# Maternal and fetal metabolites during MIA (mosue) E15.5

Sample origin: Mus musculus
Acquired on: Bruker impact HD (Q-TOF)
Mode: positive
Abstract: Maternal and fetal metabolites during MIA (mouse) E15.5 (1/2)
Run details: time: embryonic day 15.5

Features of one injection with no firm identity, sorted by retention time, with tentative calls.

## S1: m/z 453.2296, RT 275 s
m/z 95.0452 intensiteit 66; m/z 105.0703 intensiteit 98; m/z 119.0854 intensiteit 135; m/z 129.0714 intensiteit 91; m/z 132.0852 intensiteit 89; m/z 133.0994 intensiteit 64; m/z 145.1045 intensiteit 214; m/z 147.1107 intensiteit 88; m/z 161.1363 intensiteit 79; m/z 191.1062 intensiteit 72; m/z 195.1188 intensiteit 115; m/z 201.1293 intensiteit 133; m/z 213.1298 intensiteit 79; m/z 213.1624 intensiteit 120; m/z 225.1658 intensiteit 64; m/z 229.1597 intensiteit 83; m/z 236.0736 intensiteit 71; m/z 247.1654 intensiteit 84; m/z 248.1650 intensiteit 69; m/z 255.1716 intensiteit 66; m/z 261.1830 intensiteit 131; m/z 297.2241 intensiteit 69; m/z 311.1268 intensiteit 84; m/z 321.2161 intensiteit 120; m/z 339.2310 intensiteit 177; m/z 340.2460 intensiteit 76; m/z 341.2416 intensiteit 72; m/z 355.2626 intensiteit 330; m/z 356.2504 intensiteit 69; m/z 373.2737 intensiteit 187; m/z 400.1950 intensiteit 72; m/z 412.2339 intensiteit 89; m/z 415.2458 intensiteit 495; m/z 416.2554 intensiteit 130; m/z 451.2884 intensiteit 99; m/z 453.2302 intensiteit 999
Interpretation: Precursor loses SO3 to 373.2737. Small ions: 119.0854 C9H11+.

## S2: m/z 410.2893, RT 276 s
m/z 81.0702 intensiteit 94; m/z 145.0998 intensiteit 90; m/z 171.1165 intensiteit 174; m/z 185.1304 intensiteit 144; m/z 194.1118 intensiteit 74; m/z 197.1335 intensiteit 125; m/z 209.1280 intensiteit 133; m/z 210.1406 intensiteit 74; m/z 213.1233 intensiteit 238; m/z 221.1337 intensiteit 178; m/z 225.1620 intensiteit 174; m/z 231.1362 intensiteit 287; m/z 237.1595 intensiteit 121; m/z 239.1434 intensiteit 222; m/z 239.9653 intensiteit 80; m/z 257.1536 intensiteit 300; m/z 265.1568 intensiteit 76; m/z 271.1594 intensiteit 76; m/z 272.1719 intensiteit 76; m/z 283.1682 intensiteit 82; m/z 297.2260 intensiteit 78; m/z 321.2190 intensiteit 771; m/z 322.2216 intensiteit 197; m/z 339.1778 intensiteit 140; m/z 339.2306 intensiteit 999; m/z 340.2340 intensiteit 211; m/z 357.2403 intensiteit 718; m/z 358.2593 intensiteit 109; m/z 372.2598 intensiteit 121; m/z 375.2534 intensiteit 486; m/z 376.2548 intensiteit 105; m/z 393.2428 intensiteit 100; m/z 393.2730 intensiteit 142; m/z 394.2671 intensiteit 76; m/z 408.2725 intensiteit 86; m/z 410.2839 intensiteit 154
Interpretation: Composition C23H40NO5+; not identified further.

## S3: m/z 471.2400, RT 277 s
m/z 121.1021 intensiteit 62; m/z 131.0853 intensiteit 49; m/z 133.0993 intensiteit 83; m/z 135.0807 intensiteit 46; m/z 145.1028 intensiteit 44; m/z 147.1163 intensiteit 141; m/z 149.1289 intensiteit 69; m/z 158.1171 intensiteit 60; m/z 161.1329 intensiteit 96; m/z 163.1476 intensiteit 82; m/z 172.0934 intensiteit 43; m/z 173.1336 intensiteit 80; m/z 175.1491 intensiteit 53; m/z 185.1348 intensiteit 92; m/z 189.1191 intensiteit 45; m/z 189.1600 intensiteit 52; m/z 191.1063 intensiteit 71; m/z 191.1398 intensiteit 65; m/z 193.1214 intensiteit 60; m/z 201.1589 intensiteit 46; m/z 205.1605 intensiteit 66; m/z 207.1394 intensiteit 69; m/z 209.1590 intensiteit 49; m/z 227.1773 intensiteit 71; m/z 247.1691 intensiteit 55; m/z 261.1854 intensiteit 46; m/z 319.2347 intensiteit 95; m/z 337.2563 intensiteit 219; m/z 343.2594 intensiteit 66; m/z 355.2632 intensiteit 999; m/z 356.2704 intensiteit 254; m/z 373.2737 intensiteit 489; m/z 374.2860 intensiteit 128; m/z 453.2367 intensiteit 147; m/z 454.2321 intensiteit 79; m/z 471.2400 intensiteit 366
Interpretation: Small ions: 163.1476 C12H19+, 158.1171 C8H16NO2+, 147.1163 C11H15+.

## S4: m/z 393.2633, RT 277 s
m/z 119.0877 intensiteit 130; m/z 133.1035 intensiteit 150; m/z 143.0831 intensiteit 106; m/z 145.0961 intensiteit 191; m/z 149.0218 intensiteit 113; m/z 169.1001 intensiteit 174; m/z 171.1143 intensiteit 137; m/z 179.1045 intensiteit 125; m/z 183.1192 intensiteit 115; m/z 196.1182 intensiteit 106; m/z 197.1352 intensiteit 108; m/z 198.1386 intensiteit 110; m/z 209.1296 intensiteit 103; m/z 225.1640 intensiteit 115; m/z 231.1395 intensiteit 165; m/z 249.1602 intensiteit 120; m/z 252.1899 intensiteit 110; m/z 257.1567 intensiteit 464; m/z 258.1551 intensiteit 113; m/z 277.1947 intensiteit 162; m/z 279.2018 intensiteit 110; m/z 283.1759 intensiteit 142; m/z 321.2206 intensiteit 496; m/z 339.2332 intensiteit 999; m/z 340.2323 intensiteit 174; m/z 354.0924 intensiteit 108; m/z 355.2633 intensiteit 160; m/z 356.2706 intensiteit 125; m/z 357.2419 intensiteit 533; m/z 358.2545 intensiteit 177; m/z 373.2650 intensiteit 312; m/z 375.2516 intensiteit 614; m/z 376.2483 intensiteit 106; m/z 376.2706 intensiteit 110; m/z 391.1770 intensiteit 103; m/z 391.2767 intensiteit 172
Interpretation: C23H37O5+; most likely C23H36O5 as [M+H]+. No structure assigned. Some main peaks are unassigned, so the spectrum may be mixed.

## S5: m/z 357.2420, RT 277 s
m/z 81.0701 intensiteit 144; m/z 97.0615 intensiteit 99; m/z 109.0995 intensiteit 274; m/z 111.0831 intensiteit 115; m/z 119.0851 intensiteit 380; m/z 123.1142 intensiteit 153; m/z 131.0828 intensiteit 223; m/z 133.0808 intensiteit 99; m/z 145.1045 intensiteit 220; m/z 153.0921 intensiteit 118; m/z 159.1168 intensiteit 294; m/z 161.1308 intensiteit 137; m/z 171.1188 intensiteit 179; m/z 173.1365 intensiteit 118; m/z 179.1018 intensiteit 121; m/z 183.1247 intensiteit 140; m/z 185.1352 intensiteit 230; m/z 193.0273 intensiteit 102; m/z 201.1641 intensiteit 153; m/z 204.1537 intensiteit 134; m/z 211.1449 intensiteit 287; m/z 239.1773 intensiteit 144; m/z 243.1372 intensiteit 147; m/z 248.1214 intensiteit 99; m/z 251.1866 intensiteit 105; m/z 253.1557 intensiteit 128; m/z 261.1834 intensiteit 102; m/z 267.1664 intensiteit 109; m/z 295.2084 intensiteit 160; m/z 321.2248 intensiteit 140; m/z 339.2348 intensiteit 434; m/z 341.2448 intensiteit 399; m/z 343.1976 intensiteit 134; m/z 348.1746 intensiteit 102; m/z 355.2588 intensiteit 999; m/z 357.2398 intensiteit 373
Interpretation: Composition C23H33O3+; not identified further. Some main peaks are unassigned, so the spectrum may be mixed.

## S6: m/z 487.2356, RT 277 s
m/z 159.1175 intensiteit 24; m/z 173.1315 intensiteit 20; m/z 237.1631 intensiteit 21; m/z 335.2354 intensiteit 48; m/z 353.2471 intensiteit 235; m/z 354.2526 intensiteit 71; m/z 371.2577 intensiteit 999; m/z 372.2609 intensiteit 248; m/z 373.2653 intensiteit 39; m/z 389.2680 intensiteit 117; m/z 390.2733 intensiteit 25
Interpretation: Ion formula probably C24H39O8S+. This spectrum alone may not be enough to confirm it. Some main peaks are unassigned, so the spectrum may be mixed.

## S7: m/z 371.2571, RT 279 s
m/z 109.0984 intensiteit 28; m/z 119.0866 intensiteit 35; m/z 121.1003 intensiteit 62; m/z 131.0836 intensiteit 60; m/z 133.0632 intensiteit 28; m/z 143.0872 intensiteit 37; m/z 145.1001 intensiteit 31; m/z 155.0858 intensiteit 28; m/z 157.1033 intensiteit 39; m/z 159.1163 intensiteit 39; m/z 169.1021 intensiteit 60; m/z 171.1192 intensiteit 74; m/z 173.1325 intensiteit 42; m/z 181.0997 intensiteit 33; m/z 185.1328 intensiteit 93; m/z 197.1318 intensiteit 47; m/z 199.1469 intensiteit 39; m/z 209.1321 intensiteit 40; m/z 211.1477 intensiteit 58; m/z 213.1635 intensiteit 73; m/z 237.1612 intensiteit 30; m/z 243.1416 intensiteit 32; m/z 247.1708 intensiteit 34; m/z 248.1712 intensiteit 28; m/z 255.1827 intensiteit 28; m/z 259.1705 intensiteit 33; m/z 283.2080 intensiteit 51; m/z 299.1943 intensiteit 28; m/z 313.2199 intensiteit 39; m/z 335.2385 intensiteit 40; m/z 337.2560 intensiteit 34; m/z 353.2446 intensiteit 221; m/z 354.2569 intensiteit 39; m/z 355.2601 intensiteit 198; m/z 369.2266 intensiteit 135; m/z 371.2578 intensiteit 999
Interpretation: Composition C24H35O3+; not identified further.

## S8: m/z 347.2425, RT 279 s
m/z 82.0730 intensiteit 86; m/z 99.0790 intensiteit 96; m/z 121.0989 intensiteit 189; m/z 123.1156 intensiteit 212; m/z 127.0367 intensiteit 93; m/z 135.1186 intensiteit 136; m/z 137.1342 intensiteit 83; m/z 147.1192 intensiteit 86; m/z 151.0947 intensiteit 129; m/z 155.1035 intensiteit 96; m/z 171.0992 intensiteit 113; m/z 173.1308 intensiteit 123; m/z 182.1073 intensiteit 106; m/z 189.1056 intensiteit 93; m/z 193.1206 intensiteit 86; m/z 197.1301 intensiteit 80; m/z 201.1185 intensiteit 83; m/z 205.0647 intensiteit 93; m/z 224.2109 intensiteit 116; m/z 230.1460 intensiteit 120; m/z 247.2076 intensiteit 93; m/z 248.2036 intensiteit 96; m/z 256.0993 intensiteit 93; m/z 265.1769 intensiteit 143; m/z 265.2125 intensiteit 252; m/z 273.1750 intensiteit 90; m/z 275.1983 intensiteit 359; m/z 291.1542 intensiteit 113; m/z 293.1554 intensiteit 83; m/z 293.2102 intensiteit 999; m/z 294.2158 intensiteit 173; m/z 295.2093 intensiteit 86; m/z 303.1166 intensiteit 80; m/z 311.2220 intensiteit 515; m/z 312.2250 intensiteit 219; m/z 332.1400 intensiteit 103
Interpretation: C18H35O6+; most likely C18H34O6 as [M+H]+. No structure assigned.

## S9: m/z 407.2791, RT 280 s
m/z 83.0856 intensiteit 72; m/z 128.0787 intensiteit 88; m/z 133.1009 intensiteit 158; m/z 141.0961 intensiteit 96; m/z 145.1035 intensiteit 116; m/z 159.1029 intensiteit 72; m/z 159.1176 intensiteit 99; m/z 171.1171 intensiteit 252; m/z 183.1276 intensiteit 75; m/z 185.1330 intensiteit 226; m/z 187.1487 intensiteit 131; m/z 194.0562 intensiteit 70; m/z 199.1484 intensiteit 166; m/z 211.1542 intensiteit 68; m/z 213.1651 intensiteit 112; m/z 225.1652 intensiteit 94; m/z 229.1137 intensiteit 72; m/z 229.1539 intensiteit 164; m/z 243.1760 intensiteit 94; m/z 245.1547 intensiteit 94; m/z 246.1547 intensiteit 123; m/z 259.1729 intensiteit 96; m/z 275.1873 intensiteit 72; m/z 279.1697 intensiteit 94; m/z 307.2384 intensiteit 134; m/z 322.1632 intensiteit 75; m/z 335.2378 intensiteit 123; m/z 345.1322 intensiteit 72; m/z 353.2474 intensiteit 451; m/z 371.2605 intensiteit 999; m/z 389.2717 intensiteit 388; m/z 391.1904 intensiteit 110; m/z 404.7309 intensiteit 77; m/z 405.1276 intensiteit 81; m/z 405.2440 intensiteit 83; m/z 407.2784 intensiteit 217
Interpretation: C24H39O5+; most likely C24H38O5 as [M+H]+. No structure assigned.

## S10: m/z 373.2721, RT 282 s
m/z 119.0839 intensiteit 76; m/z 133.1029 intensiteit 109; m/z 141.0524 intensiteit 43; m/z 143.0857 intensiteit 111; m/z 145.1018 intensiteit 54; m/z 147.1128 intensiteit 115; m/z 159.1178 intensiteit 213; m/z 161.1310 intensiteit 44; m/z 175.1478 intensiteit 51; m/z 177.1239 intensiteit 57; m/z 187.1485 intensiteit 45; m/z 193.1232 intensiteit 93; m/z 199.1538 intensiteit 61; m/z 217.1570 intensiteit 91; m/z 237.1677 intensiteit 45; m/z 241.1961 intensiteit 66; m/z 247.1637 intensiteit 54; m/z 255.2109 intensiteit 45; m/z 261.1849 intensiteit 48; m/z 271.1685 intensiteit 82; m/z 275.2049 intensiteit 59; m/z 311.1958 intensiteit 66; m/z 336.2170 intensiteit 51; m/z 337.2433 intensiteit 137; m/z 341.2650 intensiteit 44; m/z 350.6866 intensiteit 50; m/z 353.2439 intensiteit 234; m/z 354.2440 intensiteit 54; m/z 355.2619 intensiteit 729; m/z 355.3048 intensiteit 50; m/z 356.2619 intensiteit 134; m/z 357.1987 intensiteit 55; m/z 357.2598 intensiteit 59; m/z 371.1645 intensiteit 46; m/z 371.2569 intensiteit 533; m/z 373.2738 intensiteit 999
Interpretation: Ion formula probably C24H37O3+. This scan alone may not settle the call.

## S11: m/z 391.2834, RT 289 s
m/z 107.0888 intensiteit 35; m/z 119.0869 intensiteit 40; m/z 133.1010 intensiteit 35; m/z 145.1012 intensiteit 75 (C11H13+); m/z 147.1168 intensiteit 90 (C11H15+); m/z 159.1162 intensiteit 82 (C12H15+); m/z 161.1350 intensiteit 47; m/z 175.1461 intensiteit 47; m/z 185.1337 intensiteit 32; m/z 193.1234 intensiteit 46; m/z 199.1485 intensiteit 40; m/z 201.1655 intensiteit 39; m/z 207.1369 intensiteit 55 (C13H19O2+ (C11H20O2 lost)); m/z 211.1472 intensiteit 35; m/z 213.1650 intensiteit 38; m/z 215.1763 intensiteit 42; m/z 229.1909 intensiteit 40; m/z 239.1760 intensiteit 32; m/z 245.1518 intensiteit 55; m/z 247.1694 intensiteit 69 (C16H23O2+ (C8H16O2 lost)); m/z 261.1868 intensiteit 39; m/z 273.1892 intensiteit 31; m/z 287.2023 intensiteit 47; m/z 299.1946 intensiteit 35; m/z 309.2586 intensiteit 52; m/z 319.2419 intensiteit 39; m/z 335.2286 intensiteit 33; m/z 337.2509 intensiteit 145 (C24H33O+ (3 H2O lost)); m/z 353.2435 intensiteit 39; m/z 355.2624 intensiteit 999 (C24H35O2+ (2 H2O lost)); m/z 356.2651 intensiteit 236; m/z 357.2734 intensiteit 48; m/z 373.2740 intensiteit 910 (C24H37O3+ (H2O lost)); m/z 374.2762 intensiteit 147; m/z 389.2700 intensiteit 44; m/z 391.2821 intensiteit 250 (C24H39O4+ (precursor))
Interpretation: Tentatively cholic acid, CC(CCC(=O)O)C1CCC2C3C(O)CC4CC(O)CCC4(C)C3CC(O)C12C or a related isomer (C24H40O5, [M+H-H2O]+). Confidence 0.58.
Candidates, with the chance of each: 3beta-Hydroxy-11-oxo-5beta-cholan-24-oic Acid, CC(CCC(=O)O)C1CCC2C3CCC4CC(O)CCC4(C)C3C(=O)CC12C as [M+H]+: 0.06; cholic acid, CC(CCC(=O)O)C1CCC2C3C(O)CC4CC(O)CCC4(C)C3CC(O)C12C as [M+H-H2O]+: 0.04; 3a,7k-chenodeoxy-cholic-acid, CC(CCC(=O)O)C1CCC2C3C(=O)CC4CC(O)CCC4(C)C3CCC12C as [M+H]+: 0.04; something else: 0.86

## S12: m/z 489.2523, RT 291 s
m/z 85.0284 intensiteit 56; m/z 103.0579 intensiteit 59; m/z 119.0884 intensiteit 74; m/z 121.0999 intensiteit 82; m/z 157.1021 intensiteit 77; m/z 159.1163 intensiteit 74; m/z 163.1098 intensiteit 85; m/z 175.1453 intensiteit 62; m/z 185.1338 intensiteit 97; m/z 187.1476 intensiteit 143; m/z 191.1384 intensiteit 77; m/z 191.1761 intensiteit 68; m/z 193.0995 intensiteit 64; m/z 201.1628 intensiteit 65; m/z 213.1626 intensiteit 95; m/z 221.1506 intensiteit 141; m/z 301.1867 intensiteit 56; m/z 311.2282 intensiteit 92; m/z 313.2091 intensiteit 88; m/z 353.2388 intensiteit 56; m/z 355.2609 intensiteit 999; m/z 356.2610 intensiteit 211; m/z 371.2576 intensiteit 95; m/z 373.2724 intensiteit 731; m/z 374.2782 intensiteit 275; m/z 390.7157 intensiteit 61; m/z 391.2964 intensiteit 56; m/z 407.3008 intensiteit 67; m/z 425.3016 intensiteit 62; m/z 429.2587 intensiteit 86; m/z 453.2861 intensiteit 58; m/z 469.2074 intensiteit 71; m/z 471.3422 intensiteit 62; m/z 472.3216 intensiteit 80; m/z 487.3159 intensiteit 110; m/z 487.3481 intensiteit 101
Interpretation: C24H41O8S+; most likely C24H40O8S as [M+H]+. No structure assigned. Some main peaks are unassigned, so the spectrum may be mixed.

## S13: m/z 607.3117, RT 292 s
m/z 148.0501 intensiteit 40 (C7H6N3O+); m/z 148.0767 intensiteit 374; m/z 149.0812 intensiteit 107; m/z 166.0859 intensiteit 999 (C9H12NO2+); m/z 167.0919 intensiteit 61; m/z 215.1779 intensiteit 39; m/z 228.1234 intensiteit 44 (C11H18NO4+); m/z 273.1590 intensiteit 159 (C16H21N2O2+); m/z 291.1678 intensiteit 873; m/z 292.1708 intensiteit 159; m/z 298.1265 intensiteit 78; m/z 299.1336 intensiteit 129 (C12H19N4O5+); m/z 301.1599 intensiteit 64; m/z 346.1932 intensiteit 134 (C24H26O2+•); m/z 357.1422 intensiteit 156; m/z 358.1545 intensiteit 55 (C22H20N3O2+); m/z 360.1737 intensiteit 40; m/z 421.2291 intensiteit 61; m/z 448.2138 intensiteit 38; m/z 464.2140 intensiteit 212; m/z 465.2229 intensiteit 153; m/z 480.2090 intensiteit 67; m/z 481.2182 intensiteit 87; m/z 482.2284 intensiteit 86 (C26H32N3O6+ (C7H11NO lost)); m/z 483.2339 intensiteit 44; m/z 522.3559 intensiteit 40; m/z 545.1975 intensiteit 61; m/z 569.2469 intensiteit 59; m/z 587.2822 intensiteit 58; m/z 589.2341 intensiteit 51; m/z 589.3011 intensiteit 494 (C33H41N4O6+ (H2O lost)); m/z 590.3054 intensiteit 159; m/z 604.3160 intensiteit 54; m/z 605.2920 intensiteit 105; m/z 605.3476 intensiteit 50; m/z 607.3136 intensiteit 954 (C33H43N4O7+ (precursor))
Interpretation: C33H43N4O7+; most likely C33H42N4O7 as [M+H]+. No structure assigned. Class: Tetrapyrroles and derivatives. Confidence 0.73.

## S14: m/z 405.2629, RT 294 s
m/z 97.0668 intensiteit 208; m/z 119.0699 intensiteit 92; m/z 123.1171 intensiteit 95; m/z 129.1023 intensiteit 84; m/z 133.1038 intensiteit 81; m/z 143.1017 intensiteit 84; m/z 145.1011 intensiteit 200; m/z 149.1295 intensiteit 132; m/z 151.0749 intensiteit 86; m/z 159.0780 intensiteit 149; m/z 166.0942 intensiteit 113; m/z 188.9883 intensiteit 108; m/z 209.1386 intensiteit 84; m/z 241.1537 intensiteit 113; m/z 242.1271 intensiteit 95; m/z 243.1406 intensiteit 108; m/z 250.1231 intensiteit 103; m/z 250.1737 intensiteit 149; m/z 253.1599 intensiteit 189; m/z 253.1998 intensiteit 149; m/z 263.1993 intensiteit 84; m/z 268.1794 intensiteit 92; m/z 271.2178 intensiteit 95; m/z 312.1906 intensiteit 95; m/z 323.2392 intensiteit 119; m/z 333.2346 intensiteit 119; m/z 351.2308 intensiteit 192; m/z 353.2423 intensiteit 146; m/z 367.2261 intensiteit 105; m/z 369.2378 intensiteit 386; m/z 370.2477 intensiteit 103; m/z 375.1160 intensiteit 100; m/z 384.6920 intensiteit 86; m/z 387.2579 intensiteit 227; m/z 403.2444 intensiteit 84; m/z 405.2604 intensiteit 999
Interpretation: Precursor loses 3 H2O to 351.2308. Small ions: 145.1011 C11H13+, 129.1023 C6H13N2O+, 123.1171 C9H15+, 119.0699 C5H11O3+.

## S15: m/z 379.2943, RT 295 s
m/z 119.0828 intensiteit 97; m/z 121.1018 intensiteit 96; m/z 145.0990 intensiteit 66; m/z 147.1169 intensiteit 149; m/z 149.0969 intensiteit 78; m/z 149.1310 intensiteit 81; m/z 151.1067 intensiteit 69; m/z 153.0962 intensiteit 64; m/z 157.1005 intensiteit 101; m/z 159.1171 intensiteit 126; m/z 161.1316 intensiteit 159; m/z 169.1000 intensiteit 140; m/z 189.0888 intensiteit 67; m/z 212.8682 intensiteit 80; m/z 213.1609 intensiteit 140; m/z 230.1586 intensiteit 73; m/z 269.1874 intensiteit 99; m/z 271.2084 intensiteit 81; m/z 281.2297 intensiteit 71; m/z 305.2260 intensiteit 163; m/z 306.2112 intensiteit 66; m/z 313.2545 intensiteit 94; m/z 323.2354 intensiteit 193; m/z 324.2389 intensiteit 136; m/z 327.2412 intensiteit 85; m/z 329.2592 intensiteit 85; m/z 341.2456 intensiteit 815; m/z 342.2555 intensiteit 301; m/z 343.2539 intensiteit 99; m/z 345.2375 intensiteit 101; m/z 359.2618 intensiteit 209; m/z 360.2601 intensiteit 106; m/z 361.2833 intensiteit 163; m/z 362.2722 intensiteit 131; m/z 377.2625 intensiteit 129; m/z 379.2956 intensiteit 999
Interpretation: Precursor loses H2O to 361.2833. Small ions: 161.1316 C12H17+, 159.1171 C12H15+, 157.1005 C12H13+, 147.1169 C11H15+.

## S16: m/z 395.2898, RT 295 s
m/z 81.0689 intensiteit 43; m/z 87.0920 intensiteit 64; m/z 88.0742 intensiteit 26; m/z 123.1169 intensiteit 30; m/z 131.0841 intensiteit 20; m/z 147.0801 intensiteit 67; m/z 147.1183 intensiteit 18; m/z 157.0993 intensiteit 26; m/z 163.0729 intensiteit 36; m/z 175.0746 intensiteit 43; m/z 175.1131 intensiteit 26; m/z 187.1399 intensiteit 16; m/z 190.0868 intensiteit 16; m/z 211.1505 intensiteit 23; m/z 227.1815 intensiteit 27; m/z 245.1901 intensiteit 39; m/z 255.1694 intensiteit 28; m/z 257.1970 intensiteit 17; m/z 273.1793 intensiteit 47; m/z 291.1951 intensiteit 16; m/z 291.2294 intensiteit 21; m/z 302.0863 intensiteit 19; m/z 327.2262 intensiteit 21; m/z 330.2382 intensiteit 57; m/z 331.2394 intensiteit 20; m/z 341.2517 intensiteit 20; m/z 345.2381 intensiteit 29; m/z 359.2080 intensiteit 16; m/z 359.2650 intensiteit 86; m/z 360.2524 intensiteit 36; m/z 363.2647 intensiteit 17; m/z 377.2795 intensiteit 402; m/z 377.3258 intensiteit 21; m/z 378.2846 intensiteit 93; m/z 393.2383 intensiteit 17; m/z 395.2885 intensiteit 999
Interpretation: Precursor loses H2O to 377.2795. Formula candidates: C22H39N2O4+ (score 0.97, explains 46%). Top candidate: [M+H]+ of C22H38N2O4. Assuming C22H39N2O4+: peaks explained: 377.2795 C22H37N2O3+, 363.2647 C21H35N2O3+, 360.2524 C22H34NO3+, 327.2262 C17H31N2O4+, 291.1951 C18H27O3+, 255.1694 C13H23N2O3+, 245.1901 C17H25O+, 190.0868 C11H12NO2+, 175.0746 C11H11O2+, 147.0801 C10H11O+, 123.1169 C9H15+, 87.0920 C4H11N2+, 81.0689 C6H9+.
